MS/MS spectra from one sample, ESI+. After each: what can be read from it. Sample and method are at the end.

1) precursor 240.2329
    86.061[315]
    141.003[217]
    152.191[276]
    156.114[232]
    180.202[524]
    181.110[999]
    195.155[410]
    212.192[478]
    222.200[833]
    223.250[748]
Unassigned. Retention time: 1258 s.

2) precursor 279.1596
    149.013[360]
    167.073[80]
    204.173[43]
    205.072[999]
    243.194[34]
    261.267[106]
Composition C16H23O4+; not identified further. A better scan would help confirm this. Some main peaks are unassigned, so the spectrum may be mixed. Retention time: 1262 s.

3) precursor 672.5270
    107.945[33]
    133.086[999] C6H13O3+
    177.112[337] C8H17O4+
    184.075[30]
    221.139[80] C10H21O5+
    415.254[36]
    459.281[161] C20H43O11+
Tentative composition C34H74NO11+. This spectrum alone may not be enough to confirm it. Confidence 0.66. Retention time: 1264 s.
Chance of each structure for C34H70O11 [M+NH4]+: CCCCCCCCCCCCCCOCCOCCOCCOCCOCCOCCOCCOCCOCCOCCO (0.31); something else (0.69)

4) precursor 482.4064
    104.107[58]
    128.954[51]
    133.086[999]
    148.114[40]
    177.113[280]
    179.786[44]
    195.138[101] C12H19O2+
    247.285[41]
    283.174[142] C12H27O7+
    317.117[40]
Ion C25H56NO7+, likely [M+NH4]+ of C25H52O7; structure open. Confidence 0.85. Retention time: 1267 s.
Chance of each structure for C25H52O7 [M+NH4]+: CCCCCCCCCCCCCOCCOCCOCCOCCOCCOCCO (0.24); CCCCCCCCCCCC(C)OCCOCCOCCOCCOCCOCCO (in silico) (0.08); something else (0.68)

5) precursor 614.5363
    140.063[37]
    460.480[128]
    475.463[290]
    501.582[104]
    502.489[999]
Tentative composition C36H72NO6+. A better scan would help confirm this. Some main peaks are unassigned, so the spectrum may be mixed. Retention time: 1270 s.

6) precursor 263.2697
    95.085[40] C7H11+
    104.992[58]
    109.101[54] C8H13+
    123.117[58] C9H15+
    132.139[999] C7H18NO+
    135.117[38]
    137.133[34]
    149.132[35]
    245.227[151]
    263.272[50] precursor
Tentative composition C14H35N2O2+. Confidence 0.74. Retention time: 1271 s.

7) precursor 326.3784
    174.943[37]
    251.024[126]
    266.241[31]
    290.327[32]
    298.346[999] C20H44N+
    299.351[34]
    308.275[305]
Tentative composition C22H48N+. A better scan would help confirm this. Confidence 0.81. Retention time: 1273 s.

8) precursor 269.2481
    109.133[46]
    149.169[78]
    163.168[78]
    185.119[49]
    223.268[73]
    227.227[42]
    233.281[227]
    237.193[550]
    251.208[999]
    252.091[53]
Composition C17H33O2+; not identified further. A better scan would help confirm this. Some main peaks are unassigned, so the spectrum may be mixed. Retention time: 1274 s.

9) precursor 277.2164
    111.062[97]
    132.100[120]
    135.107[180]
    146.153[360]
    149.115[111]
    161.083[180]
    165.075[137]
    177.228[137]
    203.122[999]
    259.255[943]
Composition C18H29O2+; not identified further. A better scan would help confirm this. Some main peaks are unassigned, so the spectrum may be mixed. Retention time: 1276 s.

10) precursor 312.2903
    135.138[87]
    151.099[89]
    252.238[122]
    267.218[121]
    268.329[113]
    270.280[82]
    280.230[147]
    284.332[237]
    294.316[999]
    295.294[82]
Tentative composition C19H38NO2+. Some main peaks are unassigned, so the spectrum may be mixed. Retention time: 1281 s.

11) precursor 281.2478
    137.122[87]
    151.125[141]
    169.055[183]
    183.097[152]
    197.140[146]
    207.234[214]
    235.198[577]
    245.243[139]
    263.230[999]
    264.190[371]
Composition C18H33O2+; not identified further. A better scan would help confirm this. Some main peaks are unassigned, so the spectrum may be mixed. Retention time: 1286 s.

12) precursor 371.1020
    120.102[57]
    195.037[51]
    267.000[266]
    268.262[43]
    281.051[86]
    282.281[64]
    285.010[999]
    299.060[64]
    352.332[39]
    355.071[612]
Reads as siloxane background ion. A better scan would help confirm this. Confidence 0.93. Retention time: 1287 s.

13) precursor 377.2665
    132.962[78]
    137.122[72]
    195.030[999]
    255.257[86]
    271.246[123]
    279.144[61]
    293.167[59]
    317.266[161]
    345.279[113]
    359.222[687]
Tentative composition C21H38NaO4+. A better scan would help confirm this. Some main peaks are unassigned, so the spectrum may be mixed. Retention time: 1291 s.

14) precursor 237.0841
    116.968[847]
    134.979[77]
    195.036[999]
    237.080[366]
Likely calcium adduct ion: CaC8H21O3S+. Confidence 0.93. Retention time: 1293 s.

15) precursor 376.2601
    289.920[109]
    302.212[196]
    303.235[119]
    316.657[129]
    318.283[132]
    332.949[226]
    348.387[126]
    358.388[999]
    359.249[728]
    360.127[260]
Tentative composition C21H34N3O3+. A better scan would help confirm this. Some main peaks are unassigned, so the spectrum may be mixed. Retention time: 1295 s.

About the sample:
Source: Homo sapiens
MS platform: LTQ Orbitrap Velos
Sample: treatment: mock infection (no virus); method: lipidomics LC-MS/MS, positive mode, HSS T3, LTQ Orbitrap Velos; time: 24 h; material: primary lung fibroblasts
Data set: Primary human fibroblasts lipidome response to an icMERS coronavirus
